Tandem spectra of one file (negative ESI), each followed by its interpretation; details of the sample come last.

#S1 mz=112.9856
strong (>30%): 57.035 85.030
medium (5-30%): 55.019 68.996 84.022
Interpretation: Best ion formula, uncertain: C2F3O2-. Some main peaks are unassigned, so the spectrum may be mixed. The spectrum may be mixed. Eluted at 518 s. Energy setting: 40.

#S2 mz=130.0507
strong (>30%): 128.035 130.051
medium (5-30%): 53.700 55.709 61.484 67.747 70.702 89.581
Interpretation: Composition C5H8NO3-; not identified further. A better scan would help confirm this. Eluted at 518 s. Energy setting: 40.

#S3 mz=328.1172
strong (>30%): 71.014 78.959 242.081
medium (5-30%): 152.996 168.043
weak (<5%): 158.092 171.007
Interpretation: Formula candidates: C11H23NO8P- (94% of fragment height). Eluted at 518 s. Energy setting: 40.

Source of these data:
Acquired on: Thermo Q Exactive HF-X Orbitrap
Sample: method: negative ion data-dependent MS/MS; run type: pooled QC; chromatography: HILIC; SeQuant ZIC- pHILIC (150 x 2.1mm,5um); material: Blood (serum)
Study: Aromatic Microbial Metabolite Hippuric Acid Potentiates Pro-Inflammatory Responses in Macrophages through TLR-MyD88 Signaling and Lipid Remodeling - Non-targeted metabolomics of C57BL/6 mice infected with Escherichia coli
